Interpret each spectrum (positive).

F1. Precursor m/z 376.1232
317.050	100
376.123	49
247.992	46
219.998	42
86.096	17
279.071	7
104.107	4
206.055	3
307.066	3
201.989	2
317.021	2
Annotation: Losses from the precursor: C3H9N to 317.050. Ranked ion formulas (unconfirmed): C12H24N3NaO7P+ (score 0.65, explains 86%). If right, neutral C12H24N3O7P, [M+Na]+. Under C12H24N3NaO7P+: assigned ions: 317.050 C9H15N2NaO7P+, 247.992 C5H8NNaO7P+. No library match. Observed at 394 s.

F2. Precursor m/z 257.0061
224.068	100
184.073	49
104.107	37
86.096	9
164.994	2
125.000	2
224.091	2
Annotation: No confident formula. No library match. Observed at 396 s.

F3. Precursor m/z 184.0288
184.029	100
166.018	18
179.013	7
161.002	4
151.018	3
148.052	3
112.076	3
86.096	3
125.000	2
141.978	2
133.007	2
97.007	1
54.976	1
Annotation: Losses from the precursor: H2O to 166.018, HCl to 148.052. Best ion formula, uncertain: C6H12Cl2NO+. This ion alone may not settle the call. Observed at 398 s.

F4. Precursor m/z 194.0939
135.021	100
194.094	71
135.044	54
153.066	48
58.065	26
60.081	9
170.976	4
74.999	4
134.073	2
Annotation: Losses from the precursor: C3H9N to 135.021. Fragments with one fitting formula: 153.066 C7H9N2O2+, 60.081 C3H10N+, 58.065 C3H8N+. No confident formula. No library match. Observed at 401 s.

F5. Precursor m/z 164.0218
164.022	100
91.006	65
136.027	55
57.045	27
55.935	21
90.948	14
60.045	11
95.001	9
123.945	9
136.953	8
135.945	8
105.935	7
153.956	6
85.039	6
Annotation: Losses from the precursor: CO to 136.027. Best ion formula, uncertain: C4H7ClN3O2+. This ion alone may not settle the call. Observed at 401 s.

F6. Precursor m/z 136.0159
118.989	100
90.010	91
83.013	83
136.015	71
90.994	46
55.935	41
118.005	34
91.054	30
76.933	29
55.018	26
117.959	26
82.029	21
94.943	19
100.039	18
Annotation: Losses from the precursor: NH3 to 118.989, H2O to 118.005, CH3NO to 90.994, CH2O2 to 90.010. Fragments with one fitting formula: 100.039 C4H6NO2+, 83.013 C4H3O2+, 55.018 C3H3O+. Ranked ion formulas (unconfirmed): C3H7NO3P+ (score 0.43, explains 45%); C4H7ClNO2+ (score 0.16, explains 44%). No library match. Observed at 402 s.

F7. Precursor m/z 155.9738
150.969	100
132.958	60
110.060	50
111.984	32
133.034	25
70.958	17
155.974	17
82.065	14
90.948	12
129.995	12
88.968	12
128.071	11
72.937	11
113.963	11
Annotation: Likely inorganic or metal-containing ion. Observed at 402 s.

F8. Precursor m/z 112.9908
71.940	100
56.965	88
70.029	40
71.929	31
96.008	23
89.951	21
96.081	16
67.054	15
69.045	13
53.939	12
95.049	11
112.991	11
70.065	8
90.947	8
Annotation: No confident formula. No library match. Observed at 403 s.

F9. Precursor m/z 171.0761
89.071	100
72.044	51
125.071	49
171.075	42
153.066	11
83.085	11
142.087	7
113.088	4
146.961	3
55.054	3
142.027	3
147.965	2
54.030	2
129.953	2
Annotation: Losses from the precursor: H2O to 153.066, CH2O2 to 125.071. Peaks explained: 153.066 C7H9N2O2+, 125.071 C6H9N2O+, 89.071 C3H9N2O+, 72.044 C3H6NO+. Tentatively 1-methyl-5-imidazolelactic acid, Cn1cncc1CC(O)C(=O)O (C7H10N2O3, [M+H]+). Observed at 405 s.
Structure candidates for C7H10N2O3 [M+H]+, most likely first: 1-methyl-5-imidazolelactic acid, Cn1cncc1CC(O)C(=O)O (50%); something else (50%)

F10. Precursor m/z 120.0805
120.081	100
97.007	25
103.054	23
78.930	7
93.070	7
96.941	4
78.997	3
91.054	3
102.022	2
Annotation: Losses from the precursor: NH3 to 103.054, HCN to 93.070. Fragment formulas: 103.054 C8H7+, 93.070 C7H9+, 91.054 C7H7+. Composition C8H10N+; not identified further. Observed at 425 s.

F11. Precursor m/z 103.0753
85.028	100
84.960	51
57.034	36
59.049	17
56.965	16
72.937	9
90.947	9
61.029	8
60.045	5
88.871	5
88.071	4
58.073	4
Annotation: Losses from the precursor: C2H6O to 57.034. Assigned ions: 61.029 C2H5O2+, 59.049 C3H7O+, 57.034 C3H5O+. Ion C5H11O2+, likely [M+H]+ of C5H10O2; structure open. Observed at 433 s.

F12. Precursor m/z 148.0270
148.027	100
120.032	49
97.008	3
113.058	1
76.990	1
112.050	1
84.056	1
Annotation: Losses from the precursor: CO to 120.032. Ion C4H7ClN3O+, likely [M+H]+ of C4H6ClN3O; structure open. Observed at 444 s.
Structure candidates for C4H6ClN3O [M+H]+, most likely first: 2-chloroimino-1-methylimidazolidin-4-one, CN1CC(=O)NC1=NCl (21%); 3-chloro-2-imino-1-methylimidazolidin-4-one, CN1CC(=O)N(Cl)C1=N (7%); CN1CC(=O)NN=C1Cl (in silico) (7%); something else (65%)

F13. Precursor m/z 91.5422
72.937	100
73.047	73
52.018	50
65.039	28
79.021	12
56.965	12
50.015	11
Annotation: No confident formula. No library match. Observed at 445 s.

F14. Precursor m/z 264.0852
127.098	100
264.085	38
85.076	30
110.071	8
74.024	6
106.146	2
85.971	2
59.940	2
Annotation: Fragments with one fitting formula: 127.098 C5H11N4+, 110.071 C5H8N3+, 85.076 C4H9N2+, 74.024 C2H4NO2+. No confident formula. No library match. Observed at 447 s.

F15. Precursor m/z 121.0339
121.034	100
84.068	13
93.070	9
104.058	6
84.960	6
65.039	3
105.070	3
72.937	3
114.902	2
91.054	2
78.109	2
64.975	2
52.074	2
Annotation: No confident formula. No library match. Observed at 450 s.

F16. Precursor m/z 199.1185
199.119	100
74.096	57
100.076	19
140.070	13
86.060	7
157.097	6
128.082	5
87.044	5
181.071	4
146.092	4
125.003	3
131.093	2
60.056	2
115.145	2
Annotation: Ion C8H15N4O2+, likely [M+H]+ of C8H14N4O2; structure open. Observed at 461 s.

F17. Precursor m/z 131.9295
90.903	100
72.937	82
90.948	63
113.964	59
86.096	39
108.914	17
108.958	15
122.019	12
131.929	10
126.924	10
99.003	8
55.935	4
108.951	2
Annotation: Likely inorganic or metal-containing ion. Observed at 467 s.

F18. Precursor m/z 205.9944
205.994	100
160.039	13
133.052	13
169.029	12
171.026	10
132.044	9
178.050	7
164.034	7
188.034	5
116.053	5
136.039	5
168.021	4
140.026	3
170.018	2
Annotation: Losses from the precursor: HCl to 170.018. No confident formula. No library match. Observed at 485 s.

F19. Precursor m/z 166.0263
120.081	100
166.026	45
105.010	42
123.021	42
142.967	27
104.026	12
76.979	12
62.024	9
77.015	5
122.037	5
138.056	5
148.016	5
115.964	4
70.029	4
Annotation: Losses from the precursor: HNCO to 123.021. No confident formula. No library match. Observed at 487 s.

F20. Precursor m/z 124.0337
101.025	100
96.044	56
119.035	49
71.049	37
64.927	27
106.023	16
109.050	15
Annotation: Losses from the precursor: H2O to 106.023. No confident formula. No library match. Observed at 490 s.

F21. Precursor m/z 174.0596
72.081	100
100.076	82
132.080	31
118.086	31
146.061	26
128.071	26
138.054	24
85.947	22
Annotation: Fragments with one fitting formula: 100.076 C5H10NO+, 72.081 C4H10N+. No confident formula. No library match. Observed at 493 s.

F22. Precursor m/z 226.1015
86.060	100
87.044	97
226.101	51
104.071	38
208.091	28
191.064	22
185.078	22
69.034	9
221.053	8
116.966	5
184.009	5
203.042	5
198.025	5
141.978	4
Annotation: Losses from the precursor: H2O to 208.091, H2O + NH3 to 191.064. Fragments with one fitting formula: 86.060 C4H8NO+, 69.034 C4H5O+. No confident formula. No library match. Observed at 494 s.

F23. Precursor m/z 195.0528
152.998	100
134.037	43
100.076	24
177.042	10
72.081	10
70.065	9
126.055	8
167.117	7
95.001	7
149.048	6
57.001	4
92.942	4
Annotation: Losses from the precursor: H2O to 177.042. Fragments with one fitting formula: 126.055 C6H8NO2+, 100.076 C5H10NO+, 72.081 C4H10N+, 70.065 C4H8N+. No confident formula. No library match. Observed at 504 s.

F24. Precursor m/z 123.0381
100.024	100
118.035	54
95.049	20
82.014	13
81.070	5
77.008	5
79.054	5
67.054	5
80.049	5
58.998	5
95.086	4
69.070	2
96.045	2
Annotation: No confident formula. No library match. Observed at 505 s.

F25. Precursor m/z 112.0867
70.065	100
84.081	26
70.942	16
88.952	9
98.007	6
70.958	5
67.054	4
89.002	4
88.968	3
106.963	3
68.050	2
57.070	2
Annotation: Ion C5H10N3+, likely [M+H]+ of C5H9N3; structure open. Observed at 510 s.
Structure candidates for C5H9N3 [M+H]+, most likely first: 2,5-dihydropyrrole-1-carboximidamide, N=C(N)N1CC=CC1 (18%); pyrrolidin-2-ylcyanamide, N#CNC1CCCN1 (18%); something else (64%)

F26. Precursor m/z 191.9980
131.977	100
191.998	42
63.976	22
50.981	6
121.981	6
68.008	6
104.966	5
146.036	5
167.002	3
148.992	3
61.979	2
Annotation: Losses from the precursor: C2H4O2 to 131.977. Best ion formula, uncertain: C5H5ClN3O3+. What was isolated is the M+2 isotope of that ion. Observed at 517 s.

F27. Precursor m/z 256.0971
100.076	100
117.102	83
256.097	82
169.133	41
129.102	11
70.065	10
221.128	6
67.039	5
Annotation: Fragments with one fitting formula: 129.102 C6H13N2O+, 117.102 C5H13N2O+, 100.076 C5H10NO+, 70.065 C4H8N+. No confident formula. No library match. Observed at 535 s.

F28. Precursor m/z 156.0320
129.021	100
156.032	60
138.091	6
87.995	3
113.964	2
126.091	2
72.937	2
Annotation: Losses from the precursor: HCN to 129.021. Ion C6H7ClN3+, likely [M+H]+ of C6H6ClN3; structure open. Observed at 536 s.

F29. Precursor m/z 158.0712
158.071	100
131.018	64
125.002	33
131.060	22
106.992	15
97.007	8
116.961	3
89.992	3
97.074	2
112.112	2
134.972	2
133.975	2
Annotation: Losses from the precursor: HCN to 131.060. Fragments with one fitting formula: 131.060 C8H7N2+. No confident formula. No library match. Observed at 541 s.

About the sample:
Sample origin: Homo sapiens
Method: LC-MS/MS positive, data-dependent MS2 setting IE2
Material: serum (reference material SRM 971)
Title: Metabolomic Profiling of Biological Reference Materials using a Multi-Platform High Resolution Mass Spectrometric Approach
MassIVE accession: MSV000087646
